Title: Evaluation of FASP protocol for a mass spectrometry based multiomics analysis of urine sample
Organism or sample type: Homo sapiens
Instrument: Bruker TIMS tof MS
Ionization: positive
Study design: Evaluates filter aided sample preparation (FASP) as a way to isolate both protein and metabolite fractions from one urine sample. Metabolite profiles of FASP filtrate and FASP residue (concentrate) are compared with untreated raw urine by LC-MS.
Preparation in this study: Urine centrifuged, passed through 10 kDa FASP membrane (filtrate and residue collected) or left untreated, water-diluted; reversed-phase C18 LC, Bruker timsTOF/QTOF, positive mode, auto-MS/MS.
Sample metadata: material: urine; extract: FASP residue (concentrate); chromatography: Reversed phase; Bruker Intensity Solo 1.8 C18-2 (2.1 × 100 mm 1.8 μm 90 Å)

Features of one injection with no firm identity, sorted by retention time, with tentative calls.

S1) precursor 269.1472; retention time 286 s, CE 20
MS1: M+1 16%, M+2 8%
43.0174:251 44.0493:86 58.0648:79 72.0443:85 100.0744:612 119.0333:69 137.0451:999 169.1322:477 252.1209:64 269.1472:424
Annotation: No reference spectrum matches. No formula scored well. Low-mass fragments fit 169.1322 C9H17N2O+, 119.0333 C4H7O4+, 72.0443 C3H6NO+, 58.0648 C3H8N+, 44.0493 C2H6N+, 43.0174 C2H3O+.

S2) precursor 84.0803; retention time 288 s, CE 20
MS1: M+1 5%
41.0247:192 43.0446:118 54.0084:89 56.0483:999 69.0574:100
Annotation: Best ion formula, uncertain: C5H10N+.
Possible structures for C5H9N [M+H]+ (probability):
- Pentanenitrile, CCCCC#N 0.24
- other 0.76
Peak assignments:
- 56.0483 C3H6N+ loss of C2H4

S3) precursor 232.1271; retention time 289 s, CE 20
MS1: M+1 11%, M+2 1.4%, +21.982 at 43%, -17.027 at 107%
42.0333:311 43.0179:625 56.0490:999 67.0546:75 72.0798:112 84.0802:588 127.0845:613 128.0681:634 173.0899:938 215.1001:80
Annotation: [M+H]+ of C9H17N3O4; a weak lead is N-acetylhomocitrulline, CC(=O)NC(CCCCNC(N)=O)C(=O)O or something close to it. Class: Carboxylic acids and derivatives.
Possible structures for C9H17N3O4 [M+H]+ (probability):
- N-acetylhomocitrulline, CC(=O)NC(CCCCNC(N)=O)C(=O)O 0.41
- CC(=O)NC(=O)NCCCCC(N)C(=O)O (in silico) 0.04
- other 0.55
Peak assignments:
- 173.0899 C7H13N2O3+ loss of C2H5NO
- 84.0802 C5H10N+ loss of C4H8N2O4
- 72.0798 C4H10N+ loss of C5H8N2O4
- 67.0546 C5H7+ loss of C4H11N3O4
- 56.0490 C3H6N+ loss of C6H12N2O4
- 43.0179 C2H3O+ loss of C7H15N3O3
- 42.0333 C2H4N+ loss of C7H14N2O4

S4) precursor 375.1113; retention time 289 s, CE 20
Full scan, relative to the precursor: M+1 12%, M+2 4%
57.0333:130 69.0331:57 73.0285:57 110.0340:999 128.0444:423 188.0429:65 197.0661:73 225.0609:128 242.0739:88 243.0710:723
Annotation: Tentatively Nc1c(C(=O)NC(CC(=O)O)C(=O)O)ncn1C1OC(CO)C(O)C1O (C13H18N4O9, [M+H]+). Class: Purine nucleosides.
Possible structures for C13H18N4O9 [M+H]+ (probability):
- Nc1c(C(=O)NC(CC(=O)O)C(=O)O)ncn1C1OC(CO)C(O)C1O 0.69
- other 0.31
Peak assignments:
- 243.0710 C8H11N4O5+ loss of C5H8O4
- 225.0609 C8H9N4O4+ loss of C5H10O5
- 197.0661 C7H9N4O3+ loss of C6H10O6
- 128.0444 C4H6N3O2+
- 110.0340 C4H4N3O+
- 73.0285 C3H5O2+
- 69.0331 C4H5O+
- 57.0333 C3H5O+

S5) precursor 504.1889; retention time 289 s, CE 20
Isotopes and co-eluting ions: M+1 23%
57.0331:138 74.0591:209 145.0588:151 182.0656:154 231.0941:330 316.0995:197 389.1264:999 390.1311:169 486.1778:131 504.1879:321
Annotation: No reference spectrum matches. No formula scored well. Low-mass fragments fit 74.0591 C3H8NO+, 57.0331 C3H5O+.

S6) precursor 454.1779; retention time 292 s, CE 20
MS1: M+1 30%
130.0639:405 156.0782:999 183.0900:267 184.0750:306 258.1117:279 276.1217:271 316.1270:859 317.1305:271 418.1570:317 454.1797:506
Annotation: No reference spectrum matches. No formula scored well. Neutral losses: 2 H2O to 418.1570. Low-mass fragments fit 130.0639 C9H8N+. Often a marker: 130.0639 (indole methylene); isomers are possible.

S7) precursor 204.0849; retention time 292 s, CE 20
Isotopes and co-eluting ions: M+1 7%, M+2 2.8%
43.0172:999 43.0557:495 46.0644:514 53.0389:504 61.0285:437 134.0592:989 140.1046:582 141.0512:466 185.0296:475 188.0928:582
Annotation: Best ion formula, uncertain: C8H14NO5+.

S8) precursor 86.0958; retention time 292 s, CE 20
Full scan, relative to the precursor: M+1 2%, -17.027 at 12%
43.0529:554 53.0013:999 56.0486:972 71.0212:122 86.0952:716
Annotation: The ion is C5H12N+. This scan alone may not settle the call.

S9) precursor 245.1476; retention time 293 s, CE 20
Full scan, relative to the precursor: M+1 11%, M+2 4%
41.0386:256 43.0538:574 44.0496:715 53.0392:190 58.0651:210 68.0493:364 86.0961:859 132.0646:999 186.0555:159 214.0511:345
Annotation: [M+H]+ of C11H20N2O4; a weak lead is CC(C)CC(N)C(=O)N1CC(O)CC1C(=O)O or something close to it. Class: Carboxylic acids and derivatives.
Possible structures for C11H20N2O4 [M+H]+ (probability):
- CC(C)CC(N)C(=O)N1CC(O)CC1C(=O)O 0.26
- other 0.74
Peak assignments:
- 132.0646 C5H10NO3+ loss of C6H11NO
- 86.0961 C5H12N+ loss of C6H9NO4
- 68.0493 C4H6N+ loss of C7H15NO4
- 58.0651 C3H8N+ loss of C8H13NO4
- 53.0392 C4H5+ loss of C7H16N2O4
- 44.0496 C2H6N+
- 43.0538 C3H7+
- 41.0386 C3H5+

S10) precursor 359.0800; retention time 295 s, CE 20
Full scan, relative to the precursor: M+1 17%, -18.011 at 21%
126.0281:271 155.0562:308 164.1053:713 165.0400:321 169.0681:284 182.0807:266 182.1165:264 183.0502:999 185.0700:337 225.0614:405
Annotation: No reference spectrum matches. Ranked ion formulas (unconfirmed): C12H15N4O9+ 0.54. Top candidate: [M+H]+ of C12H14N4O9. Under C12H15N4O9+: fragments: 185.0700 C11H9N2O+, 183.0502 C6H7N4O3+, 182.0807 C9H12NO3+, 165.0400 C6H5N4O2+, 164.1053 C10H14NO+, 126.0281 C4H4N3O2+. Neutral losses: C6H8O6 to 183.0502.

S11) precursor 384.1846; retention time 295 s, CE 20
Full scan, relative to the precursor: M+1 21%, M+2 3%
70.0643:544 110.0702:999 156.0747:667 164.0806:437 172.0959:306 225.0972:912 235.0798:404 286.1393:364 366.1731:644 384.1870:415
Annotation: Best ion formula, uncertain: C16H26N5O6+.
Possible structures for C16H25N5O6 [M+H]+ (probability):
- CC(C)CC(N)C(=O)NC(CC(=O)O)C(=O)NC(Cc1cnc[nH]1)C(=O)O 0.10
- CCC(C)C(NC(=O)C(CC(=O)O)NC(=O)C(N)Cc1cnc[nH]1)C(=O)O 0.09
- CCC(C)C(N)C(=O)NC(CC(=O)O)C(=O)NC(Cc1cnc[nH]1)C(=O)O 0.03
- other 0.78
Peak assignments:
- 384.1870 C16H26N5O6+ (precursor)
- 225.0972 C9H13N4O3+ loss of C7H13NO3
- 172.0959 C8H14NO3+
- 164.0806 C8H10N3O+
- 156.0747 C6H10N3O2+
- 110.0702 C5H8N3+
- 70.0643 C4H8N+

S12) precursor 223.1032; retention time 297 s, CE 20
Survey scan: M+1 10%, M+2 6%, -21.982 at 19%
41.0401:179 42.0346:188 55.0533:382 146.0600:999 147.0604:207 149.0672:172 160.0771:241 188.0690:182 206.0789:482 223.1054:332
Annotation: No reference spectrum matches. No formula scored well.

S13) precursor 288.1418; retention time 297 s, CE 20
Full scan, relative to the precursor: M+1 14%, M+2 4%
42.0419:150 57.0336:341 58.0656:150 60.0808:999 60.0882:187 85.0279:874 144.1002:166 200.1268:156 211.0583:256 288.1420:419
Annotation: Best ion formula, uncertain: C13H22NO6+.
Peak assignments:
- 288.1420 C13H22NO6+ (precursor)
- 211.0583 C10H11O5+ loss of C3H11NO
- 200.1268 C10H18NO3+ loss of C3H4O3
- 144.1002 C7H14NO2+ loss of C6H8O4
- 85.0279 C4H5O2+
- 60.0808 C3H10N+
- 58.0656 C3H8N+
- 57.0336 C3H5O+

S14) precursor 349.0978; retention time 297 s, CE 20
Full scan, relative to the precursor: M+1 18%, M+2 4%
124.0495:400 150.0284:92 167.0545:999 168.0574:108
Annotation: Reads as siloxane background ion.

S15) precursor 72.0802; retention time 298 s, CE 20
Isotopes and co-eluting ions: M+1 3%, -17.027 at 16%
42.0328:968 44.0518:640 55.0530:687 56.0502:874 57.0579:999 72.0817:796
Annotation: Likely formula C4H9N ([M+H]+, ion C4H10N+). This scan alone may not settle the call.
Possible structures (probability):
- Pyrrolidine, C1CCNC1 as [M+H]+ 0.38
- 1-amino-2-methylpropan-2-ol, CC(C)(O)CN as [M+H-H2O]+ 0.05
- other 0.57
Peak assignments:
- 55.0530 C4H7+ loss of NH3
- 42.0328 C2H4N+ loss of C2H6

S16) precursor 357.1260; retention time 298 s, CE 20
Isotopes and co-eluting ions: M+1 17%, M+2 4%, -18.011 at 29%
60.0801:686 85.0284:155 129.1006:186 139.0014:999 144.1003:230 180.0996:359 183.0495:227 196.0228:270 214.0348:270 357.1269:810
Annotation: Best ion formula, uncertain: C15H21N2O8+.
Possible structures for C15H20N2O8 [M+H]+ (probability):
- C[N+](C)(C)CC(CC(=O)[O-])OC(=O)CNC(=O)c1ccc(C(=O)O)o1 (in silico) 0.10
- C[N+](C)(C)CC(CC(=O)[O-])OC(=O)c1ccc(C(=O)NCC(=O)O)o1 (in silico) 0.05
- other 0.85
Peak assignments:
- 357.1269 C15H21N2O8+ (precursor)
- 196.0228 C8H6NO5+ loss of C7H15NO3
- 183.0495 C5H11O7+ loss of C10H10N2O
- 180.0996 C10H14NO2+ loss of C5H7NO6
- 144.1003 C7H14NO2+
- 129.1006 C6H13N2O+
- 85.0284 C4H5O2+
- 60.0801 C3H10N+

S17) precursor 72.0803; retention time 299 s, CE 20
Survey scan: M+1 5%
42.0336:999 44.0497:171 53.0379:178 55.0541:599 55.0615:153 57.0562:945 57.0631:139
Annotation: The ion is C4H10N+. May be an in-source fragment.
Peak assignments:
- 55.0541 C4H7+ loss of NH3
- 44.0497 C2H6N+ loss of C2H4
- 42.0336 C2H4N+ loss of C2H6

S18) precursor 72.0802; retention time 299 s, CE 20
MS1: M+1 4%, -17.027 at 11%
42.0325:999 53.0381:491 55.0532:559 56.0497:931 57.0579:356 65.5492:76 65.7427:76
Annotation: The ion is C4H10N+. May be an in-source fragment.
Peak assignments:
- 56.0497 C3H6N+ loss of CH4
- 55.0532 C4H7+ loss of NH3
- 42.0325 C2H4N+ loss of C2H6

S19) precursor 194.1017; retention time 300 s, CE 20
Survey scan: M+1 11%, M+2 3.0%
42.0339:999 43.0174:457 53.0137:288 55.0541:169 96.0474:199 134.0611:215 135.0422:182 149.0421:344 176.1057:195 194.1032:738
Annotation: Best ion formula, uncertain: C8H12N5O+.
Possible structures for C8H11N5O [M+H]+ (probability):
- CN(C)c1nc(O)c2c(ncn2C)n1 0.13
- 2-(dimethylamino)-9-methyl-1H-purin-6-one, CN(C)c1nc2c(ncn2C)c(=O)[nH]1 0.04
- other 0.83
Peak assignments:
- 194.1032 C8H12N5O+ (precursor)
- 135.0422 C6H5N3O+•
- 55.0541 C4H7+ loss of C4H5N5O
- 53.0137 C2HN2+ loss of C6H11N3O
- 43.0174 C2H3O+ loss of C6H9N5
- 42.0339 C2H4N+ loss of C6H8N4O

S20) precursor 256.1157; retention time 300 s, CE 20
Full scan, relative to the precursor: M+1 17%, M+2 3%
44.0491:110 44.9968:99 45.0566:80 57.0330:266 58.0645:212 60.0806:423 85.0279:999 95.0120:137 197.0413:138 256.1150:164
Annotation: Likely formula C12H17NO5 ([M+H]+, ion C12H18NO5+).
Possible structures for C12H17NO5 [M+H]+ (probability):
- 2-furoylcarnitine, C[N+](C)(C)CC(CC(=O)[O-])OC(=O)c1ccco1 0.52
- other 0.48
Peak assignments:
- 256.1150 C12H18NO5+ (precursor)
- 95.0120 C5H3O2+ loss of C7H15NO3
- 85.0279 C4H5O2+ loss of C8H13NO3
- 60.0806 C3H10N+ loss of C9H8O5
- 58.0645 C3H8N+ loss of C9H10O5
- 57.0330 C3H5O+ loss of C9H13NO4
- 44.9968 CHO2+
- 44.0491 C2H6N+

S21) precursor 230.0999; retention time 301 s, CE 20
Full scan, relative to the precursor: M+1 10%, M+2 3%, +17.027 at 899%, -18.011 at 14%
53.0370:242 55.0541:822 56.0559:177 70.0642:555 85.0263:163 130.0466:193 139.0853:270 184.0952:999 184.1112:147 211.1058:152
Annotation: Best ion formula, uncertain: C10H16NO5+. Class: Carboxylic acids and derivatives.
Peak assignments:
- 184.0952 C9H14NO3+ loss of CH2O2
- 70.0642 C4H8N+ loss of C6H8O5
- 55.0541 C4H7+ loss of C6H9NO5

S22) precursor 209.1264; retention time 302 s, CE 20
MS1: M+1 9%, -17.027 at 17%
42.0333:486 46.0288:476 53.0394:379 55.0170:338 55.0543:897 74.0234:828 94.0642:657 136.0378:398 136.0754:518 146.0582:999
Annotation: Best ion formula, uncertain: C11H17N2O2+. This scan alone may not settle the call.
Peak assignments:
- 146.0582 C9H8NO+ loss of C2H9NO
- 136.0754 C8H10NO+ loss of C3H7NO
- 136.0378 C7H6NO2+ loss of C4H11N
- 94.0642 C6H8N+ loss of C5H9NO2
- 74.0234 C2H4NO2+ loss of C9H13N
- 55.0543 C4H7+ loss of C7H10N2O2
- 55.0170 C3H3O+ loss of C8H14N2O
- 46.0288 CH4NO+ loss of C10H13NO
- 42.0333 C2H4N+ loss of C9H13NO2

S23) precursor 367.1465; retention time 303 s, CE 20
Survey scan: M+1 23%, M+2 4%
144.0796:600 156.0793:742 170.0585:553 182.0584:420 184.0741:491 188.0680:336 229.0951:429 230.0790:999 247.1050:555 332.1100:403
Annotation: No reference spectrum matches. Ranked ion formulas (unconfirmed): C17H23N2O7+ 0.95. Top candidate: [M+H]+ of C17H22N2O7. Under C17H23N2O7+: main product ions: 332.1100 C17H18NO6+, 247.1050 C13H15N2O3+, 230.0790 C13H12NO3+, 229.0951 C13H13N2O2+, 184.0741 C12H10NO+, 182.0584 C12H8NO+, 170.0585 C11H8NO+, 156.0793 C11H10N+, 144.0796 C10H10N+. Neutral losses: H2O + NH3 to 332.1100.

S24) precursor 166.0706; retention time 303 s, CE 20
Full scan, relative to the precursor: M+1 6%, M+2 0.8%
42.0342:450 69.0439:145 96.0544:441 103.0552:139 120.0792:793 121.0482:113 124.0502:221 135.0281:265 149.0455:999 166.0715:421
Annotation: Likely formula C6H7N5O ([M+H]+, ion C6H8N5O+).
Possible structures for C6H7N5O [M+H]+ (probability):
- 7-MeG, Cn1cnc2nc(N)nc(O)c21 0.30
- 9-Methylguanine, Cn1cnc2c(O)nc(N)nc21 0.12
- Cn1c(O)nc(N)c2ncnc1-2 (in silico) 0.03
- other 0.55
Peak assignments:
- 166.0715 C6H8N5O+ (precursor)
- 149.0455 C6H5N4O+ loss of NH3
- 124.0502 C5H6N3O+ loss of CH2N2
- 96.0544 C4H6N3+ loss of C2H2N2O
- 69.0439 C3H5N2+ loss of C3H3N3O
- 42.0342 C2H4N+ loss of C4H4N4O

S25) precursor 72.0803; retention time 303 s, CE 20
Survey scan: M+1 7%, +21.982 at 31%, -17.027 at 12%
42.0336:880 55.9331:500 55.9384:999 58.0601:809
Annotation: The ion is C4H10N+. This scan alone may not settle the call. Some main peaks are unassigned, so the spectrum may be mixed.

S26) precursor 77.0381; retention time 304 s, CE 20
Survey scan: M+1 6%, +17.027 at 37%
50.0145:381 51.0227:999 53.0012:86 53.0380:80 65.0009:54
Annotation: Tentatively Phenol, Oc1ccccc1 (C6H6O, [M+H-H2O]+).
Possible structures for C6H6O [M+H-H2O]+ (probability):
- Phenol, Oc1ccccc1 0.67
- other 0.33
Peak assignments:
- 51.0227 C4H3+ loss of C2H2
- 50.0145 C4H2+•

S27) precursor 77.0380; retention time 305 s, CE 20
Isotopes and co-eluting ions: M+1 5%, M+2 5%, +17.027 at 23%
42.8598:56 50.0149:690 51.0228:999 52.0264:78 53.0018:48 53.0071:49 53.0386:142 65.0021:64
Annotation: Best ion formula, uncertain: C6H5+.
Peak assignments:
- 51.0228 C4H3+ loss of C2H2
- 50.0149 C4H2+•

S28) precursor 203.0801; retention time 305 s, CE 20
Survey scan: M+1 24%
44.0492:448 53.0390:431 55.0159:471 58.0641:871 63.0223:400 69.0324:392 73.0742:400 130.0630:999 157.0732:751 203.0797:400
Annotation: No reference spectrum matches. No formula scored well. Low-mass fragments fit 63.0223 C5H3+, 44.0492 C2H6N+.

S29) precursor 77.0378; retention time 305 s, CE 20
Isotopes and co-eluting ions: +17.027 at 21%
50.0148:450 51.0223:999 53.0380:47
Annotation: The ion is C6H5+. This scan alone may not settle the call.
Peak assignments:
- 51.0223 C4H3+ loss of C2H2
- 50.0148 C4H2+•

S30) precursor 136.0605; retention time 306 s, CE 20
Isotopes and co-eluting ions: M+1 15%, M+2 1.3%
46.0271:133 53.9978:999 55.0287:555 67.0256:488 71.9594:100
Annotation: Best ion formula, uncertain: C5H6N5+. Some main peaks are unassigned, so the spectrum may be mixed.

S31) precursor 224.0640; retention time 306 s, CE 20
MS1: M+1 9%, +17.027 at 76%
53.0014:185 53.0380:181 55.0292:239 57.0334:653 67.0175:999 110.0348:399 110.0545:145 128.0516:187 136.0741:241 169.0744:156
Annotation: Best ion formula, uncertain: C9H10N3O4+. Another ion of the same compound would help confirm this.
Peak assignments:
- 136.0741 C8H10NO+ loss of CN2O3
- 110.0348 C4H4N3O+ loss of C5H6O3
- 67.0175 C4H3O+ loss of C5H7N3O3
- 57.0334 C3H5O+ loss of C6H5N3O3
- 55.0292 C2H3N2+ loss of C7H7NO4
- 53.0380 C4H5+ loss of C5H5N3O4
- 53.0014 C3HO+ loss of C6H9N3O3

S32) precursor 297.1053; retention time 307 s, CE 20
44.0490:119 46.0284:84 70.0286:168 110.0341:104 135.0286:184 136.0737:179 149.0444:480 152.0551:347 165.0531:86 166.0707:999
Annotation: Tentatively NC(CC(=O)NC(Cc1ccc(O)cc1)C(=O)O)C(=O)O (C13H16N2O6, [M+H]+). This scan alone may not settle the call.
Possible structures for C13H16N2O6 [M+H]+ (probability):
- NC(CC(=O)NC(Cc1ccc(O)cc1)C(=O)O)C(=O)O 0.57
- Aspartyltyrosine, NC(CC(=O)O)C(=O)NC(Cc1ccc(O)cc1)C(=O)O 0.08
- other 0.35
Peak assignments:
- 166.0707 C5H12NO5+ loss of C8H5NO
- 165.0531 C9H9O3+ loss of C4H8N2O3
- 152.0551 C4H10NO5+ loss of C9H7NO
- 136.0737 C8H10NO+ loss of C5H7NO5
- 135.0286 C4H7O5+ loss of C9H10N2O
- 70.0286 C3H4NO+
- 46.0284 CH4NO+
- 44.0490 C2H6N+

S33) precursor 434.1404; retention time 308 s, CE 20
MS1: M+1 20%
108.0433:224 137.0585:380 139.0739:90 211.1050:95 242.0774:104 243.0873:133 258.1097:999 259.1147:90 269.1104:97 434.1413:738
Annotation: Best ion formula, uncertain: C21H24NO9+.
Peak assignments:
- 434.1413 C21H24NO9+ (precursor)
- 258.1097 C15H16NO3+ loss of C6H8O6
- 243.0873 C14H13NO3+•
- 242.0774 C11H14O6+•
- 139.0739 C8H11O2+
- 137.0585 C8H9O2+
- 108.0433 C6H6NO+

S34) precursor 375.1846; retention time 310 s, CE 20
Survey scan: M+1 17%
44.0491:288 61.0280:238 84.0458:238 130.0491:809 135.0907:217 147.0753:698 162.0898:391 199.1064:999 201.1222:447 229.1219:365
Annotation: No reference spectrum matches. No formula scored well. Low-mass fragments fit 162.0898 C10H12NO+, 147.0753 C5H11N2O3+, 135.0907 C8H11N2+, 130.0491 C5H8NO3+, 61.0280 C2H5O2+, 44.0491 C2H6N+.
